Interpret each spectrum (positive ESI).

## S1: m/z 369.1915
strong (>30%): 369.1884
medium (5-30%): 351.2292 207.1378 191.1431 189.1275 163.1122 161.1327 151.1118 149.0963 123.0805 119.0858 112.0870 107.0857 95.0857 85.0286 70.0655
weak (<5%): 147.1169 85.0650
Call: Neutral losses: C6H10O5 to 207.1378, C6H12O6 to 189.1275. Low-mass fragments fit 163.1122 C11H15O+, 161.1327 C12H17+, 119.0858 C9H11+, 112.0870 C5H10N3+, 107.0857 C8H11+, 95.0857 C7H11+, 85.0286 C4H5O2+, 70.0655 C4H8N+. Commonly read as 70.0655 (proline immonium), though other structures fit. Formula candidates: C20H25N4O3+ (score 0.29, explains 93%). RT 1.9 min.

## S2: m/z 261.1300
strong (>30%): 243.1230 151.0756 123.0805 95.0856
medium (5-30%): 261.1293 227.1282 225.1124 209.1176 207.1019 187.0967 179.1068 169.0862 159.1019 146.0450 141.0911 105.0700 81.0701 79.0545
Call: [M+Na]+ of C10H22O6, probably pentaethylene glycol, OCCOCCOCCOCCOCCO. Likely class: Organooxygen compounds. Another ion of the same compound would help confirm this. RT 2.0 min.

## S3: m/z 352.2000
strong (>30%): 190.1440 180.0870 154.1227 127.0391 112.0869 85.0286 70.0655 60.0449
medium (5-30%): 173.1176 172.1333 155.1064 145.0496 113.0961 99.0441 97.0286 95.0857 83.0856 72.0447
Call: Low-mass fragments fit 173.1176 C9H17O3+, 112.0869 C5H10N3+, 97.0286 C5H5O2+, 95.0857 C7H11+, 85.0286 C4H5O2+, 83.0856 C6H11+, 70.0655 C4H8N+, 60.0449 C2H6NO+. Commonly read as 70.0655 (proline immonium), though other structures fit. RT 1.9 min.

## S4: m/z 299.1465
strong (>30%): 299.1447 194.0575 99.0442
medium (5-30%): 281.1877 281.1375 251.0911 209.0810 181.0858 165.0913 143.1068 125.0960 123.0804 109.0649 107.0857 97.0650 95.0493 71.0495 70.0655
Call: Low-mass fragments fit 109.0649 C7H9O+, 107.0857 C8H11+, 99.0442 C5H7O2+, 97.0650 C6H9O+, 95.0493 C6H7O+, 71.0495 C4H7O+, 70.0655 C4H8N+. Commonly read as 70.0655 (proline immonium), though other structures fit. RT 1.9 min.

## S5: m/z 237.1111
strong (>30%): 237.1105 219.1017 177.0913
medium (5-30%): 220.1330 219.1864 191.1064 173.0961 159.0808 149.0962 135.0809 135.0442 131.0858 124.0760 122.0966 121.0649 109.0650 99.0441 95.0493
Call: Neutral losses: H2O to 219.1017, CH2O2 to 191.1064, C2H4O2 to 177.0913, CH2O2 + H2O to 173.0961. Likely formula C11H18O4 ([M+Na]+, ion C11H18NaO4+). Another ion of the same compound would help confirm this. RT 2.0 min.

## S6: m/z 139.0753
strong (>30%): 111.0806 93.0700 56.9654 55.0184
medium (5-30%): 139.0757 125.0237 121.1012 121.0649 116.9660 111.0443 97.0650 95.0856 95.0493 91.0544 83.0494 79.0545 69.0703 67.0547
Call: Neutral losses: CO to 111.0806, C2H2O to 97.0650, CO2 to 95.0856, CH2O2 to 93.0700. Peaks explained: 111.0806 C7H11O+, 93.0700 C7H9+. Composition C8H11O2+; not identified further. RT 2.0 min.

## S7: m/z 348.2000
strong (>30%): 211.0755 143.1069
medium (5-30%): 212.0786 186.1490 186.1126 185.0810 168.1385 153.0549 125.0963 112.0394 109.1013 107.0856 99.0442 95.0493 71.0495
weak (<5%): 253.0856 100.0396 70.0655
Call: Low-mass fragments fit 168.1385 C10H18NO+, 143.1069 C8H15O2+, 112.0394 C5H6NO2+, 109.1013 C8H13+, 107.0856 C8H11+, 99.0442 C5H7O2+, 95.0493 C6H7O+, 71.0495 C4H7O+. RT 1.9 min.

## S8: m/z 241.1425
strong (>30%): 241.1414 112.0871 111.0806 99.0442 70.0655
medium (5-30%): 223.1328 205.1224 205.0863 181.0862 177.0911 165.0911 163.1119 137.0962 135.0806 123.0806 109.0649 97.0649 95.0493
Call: Neutral losses: H2O to 223.1328, 2 H2O to 205.1224. Low-mass fragments fit 111.0806 C7H11O+, 109.0649 C7H9O+, 99.0442 C5H7O2+, 97.0649 C6H9O+, 95.0493 C6H7O+, 70.0655 C4H8N+. Commonly read as 70.0655 (proline immonium), though other structures fit. RT 1.9 min.

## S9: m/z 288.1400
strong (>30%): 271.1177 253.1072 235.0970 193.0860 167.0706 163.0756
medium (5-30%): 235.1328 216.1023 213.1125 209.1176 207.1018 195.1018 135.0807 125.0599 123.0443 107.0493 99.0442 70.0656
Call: Low-mass fragments fit 107.0493 C7H7O+, 70.0656 C4H8N+. Commonly read as 70.0656 (proline immonium), though other structures fit. RT 2.0 min.

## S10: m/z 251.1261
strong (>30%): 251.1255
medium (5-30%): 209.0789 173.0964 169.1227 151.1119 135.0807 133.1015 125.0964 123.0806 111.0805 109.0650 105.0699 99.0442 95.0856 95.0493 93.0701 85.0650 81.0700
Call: Neutral losses: C3H6 to 209.0789. Low-mass fragments fit 169.1227 C10H17O2+, 151.1119 C10H15O+, 109.0650 C7H9O+, 99.0442 C5H7O2+, 95.0856 C7H11+, 95.0493 C6H7O+, 93.0701 C7H9+, 85.0650 C5H9O+. RT 2.0 min.

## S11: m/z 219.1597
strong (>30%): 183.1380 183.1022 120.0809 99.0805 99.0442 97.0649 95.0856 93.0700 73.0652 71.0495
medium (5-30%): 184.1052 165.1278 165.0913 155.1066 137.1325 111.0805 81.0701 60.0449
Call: Neutral losses: 2 H2O to 183.1380, 3 H2O to 165.1278. Low-mass fragments fit 120.0809 C8H10N+, 99.0805 C6H11O+, 73.0652 C4H9O+, 71.0495 C4H7O+. Commonly read as 120.0809 (phenylalanine immonium), though other structures fit. RT 1.9 min.

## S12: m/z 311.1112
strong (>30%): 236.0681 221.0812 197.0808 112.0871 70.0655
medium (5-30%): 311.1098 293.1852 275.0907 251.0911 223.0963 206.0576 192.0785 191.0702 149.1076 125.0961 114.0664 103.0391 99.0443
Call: Neutral losses: 2 H2O to 275.0907, C2H4O2 to 251.0911. Low-mass fragments fit 103.0391 C4H7O3+, 99.0443 C5H7O2+, 70.0655 C4H8N+. Commonly read as 70.0655 (proline immonium), though other structures fit. RT 1.8 min.

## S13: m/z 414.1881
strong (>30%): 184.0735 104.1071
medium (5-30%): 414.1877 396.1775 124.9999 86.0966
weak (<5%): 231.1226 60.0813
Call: A weak lead: LPC 8:1;O2, C16H32NO9P, [M+H]+. RT 1.8 min.

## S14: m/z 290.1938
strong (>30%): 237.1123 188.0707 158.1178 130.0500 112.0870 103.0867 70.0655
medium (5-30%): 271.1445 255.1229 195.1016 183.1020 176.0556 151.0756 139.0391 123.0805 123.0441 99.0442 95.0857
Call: Low-mass fragments fit 103.0867 C4H11N2O+, 95.0857 C7H11+, 70.0655 C4H8N+. Commonly read as 70.0655 (proline immonium), though other structures fit. RT 1.9 min.

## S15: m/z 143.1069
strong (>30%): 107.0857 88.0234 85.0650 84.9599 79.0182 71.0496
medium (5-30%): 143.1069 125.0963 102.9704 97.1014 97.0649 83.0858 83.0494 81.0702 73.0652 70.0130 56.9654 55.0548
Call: Neutral losses: 2 H2O to 107.0857, CH2O2 to 97.1014, C2H6O to 97.0649, C2H4O2 to 83.0858. Main product ions: 107.0857 C8H11+, 71.0496 C4H7O+. Likely formula C8H14O2 ([M+H]+, ion C8H15O2+). RT 2.0 min.

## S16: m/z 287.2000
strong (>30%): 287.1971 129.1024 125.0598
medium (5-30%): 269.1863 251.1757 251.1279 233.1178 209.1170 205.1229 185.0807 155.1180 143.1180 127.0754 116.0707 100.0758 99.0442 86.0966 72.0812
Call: Low-mass fragments fit 125.0598 C7H9O2+, 99.0442 C5H7O2+, 86.0966 C5H12N+, 72.0812 C4H10N+. Commonly read as 86.0966 (leucine or isoleucine immonium), though other structures fit. RT 1.8 min.

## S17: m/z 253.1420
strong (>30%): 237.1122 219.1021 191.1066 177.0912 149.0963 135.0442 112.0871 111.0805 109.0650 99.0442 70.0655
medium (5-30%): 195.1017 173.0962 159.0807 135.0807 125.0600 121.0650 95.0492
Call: Low-mass fragments fit 125.0600 C7H9O2+, 121.0650 C8H9O+, 109.0650 C7H9O+, 99.0442 C5H7O2+, 70.0655 C4H8N+. Commonly read as 70.0655 (proline immonium), though other structures fit. RT 2.0 min.

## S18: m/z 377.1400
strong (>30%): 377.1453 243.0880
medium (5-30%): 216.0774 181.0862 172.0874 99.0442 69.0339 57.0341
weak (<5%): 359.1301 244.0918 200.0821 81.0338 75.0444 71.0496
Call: Low-mass fragments fit 99.0442 C5H7O2+, 69.0339 C4H5O+, 57.0341 C3H5O+. RT 2.0 min.

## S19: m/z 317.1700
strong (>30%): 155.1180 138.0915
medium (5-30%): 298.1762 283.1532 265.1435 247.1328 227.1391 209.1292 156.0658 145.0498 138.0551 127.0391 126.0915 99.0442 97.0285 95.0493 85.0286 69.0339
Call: Neutral losses: C6H10O5 to 155.1180. Fragments: 155.1180 C8H15N2O+, 138.0915 C8H12NO+, 127.0391 C6H7O3+, 126.0915 C7H12NO+, 99.0442 C5H7O2+, 85.0286 C4H5O2+. Likely formula C14H24N2O6 ([M+H]+, ion C14H25N2O6+). RT 1.9 min.

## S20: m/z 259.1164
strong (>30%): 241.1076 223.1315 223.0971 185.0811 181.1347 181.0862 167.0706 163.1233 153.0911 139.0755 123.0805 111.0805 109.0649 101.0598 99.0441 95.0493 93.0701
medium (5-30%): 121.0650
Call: Tentative composition C12H19O6+. This scan alone may not settle the call. RT 1.8 min.

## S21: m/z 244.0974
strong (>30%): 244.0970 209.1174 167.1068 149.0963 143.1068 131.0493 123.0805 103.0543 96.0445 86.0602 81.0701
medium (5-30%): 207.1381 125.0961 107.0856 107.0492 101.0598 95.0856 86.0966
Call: Tentative composition C14H14NO3+. This scan alone may not settle the call. RT 1.9 min.
Structure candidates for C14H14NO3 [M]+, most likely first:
- 0.30 2-(3-hydroxypyridin-1-ium-1-yl)-3-phenylpropanoate, O=C(O)C(Cc1ccccc1)[n+]1cccc(O)c1
- 0.70 something else

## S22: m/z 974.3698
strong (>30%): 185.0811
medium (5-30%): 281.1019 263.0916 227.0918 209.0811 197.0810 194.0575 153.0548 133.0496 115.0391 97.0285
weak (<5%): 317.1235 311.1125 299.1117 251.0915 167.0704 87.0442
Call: Fragment formulas: 209.0811 C11H13O4+, 185.0811 C9H13O4+. Tentative composition C40H64NO26+. RT 1.8 min.

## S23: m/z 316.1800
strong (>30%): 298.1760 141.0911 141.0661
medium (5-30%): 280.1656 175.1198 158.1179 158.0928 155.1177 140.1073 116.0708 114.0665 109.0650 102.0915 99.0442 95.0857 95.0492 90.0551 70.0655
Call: Low-mass fragments fit 158.1179 C8H16NO2+, 141.0661 C6H9N2O2+, 116.0708 C5H10NO2+, 102.0915 C5H12NO+, 99.0442 C5H7O2+, 95.0857 C7H11+, 90.0551 C3H8NO2+, 70.0655 C4H8N+. Commonly read as 70.0655 (proline immonium), though other structures fit. RT 1.9 min.

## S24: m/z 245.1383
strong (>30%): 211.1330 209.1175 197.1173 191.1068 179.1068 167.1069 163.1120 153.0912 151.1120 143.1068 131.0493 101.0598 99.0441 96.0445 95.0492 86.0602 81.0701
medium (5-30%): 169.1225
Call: Neutral losses: 2 H2O to 209.1175, 3 H2O to 191.1068. Low-mass fragments fit 151.1120 C10H15O+, 143.1068 C8H15O2+, 101.0598 C5H9O2+, 95.0492 C6H7O+, 86.0602 C4H8NO+, 81.0701 C6H9+. RT 1.9 min.

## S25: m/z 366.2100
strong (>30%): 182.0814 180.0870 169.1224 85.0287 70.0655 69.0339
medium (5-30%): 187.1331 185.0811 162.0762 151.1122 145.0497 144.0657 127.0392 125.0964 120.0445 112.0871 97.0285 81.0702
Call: Tentative composition C16H32NO8+. This scan alone may not settle the call. RT 1.9 min.

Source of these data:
Sample origin: Homo sapiens
Instrument: Q Exactive
Method: C18 positive ESI, Q Exactive
Material: feces
Extract: ethanol-water (9:1)
Clinical group: healthy
Project: Amerindians UrbanizationGradient
Accession: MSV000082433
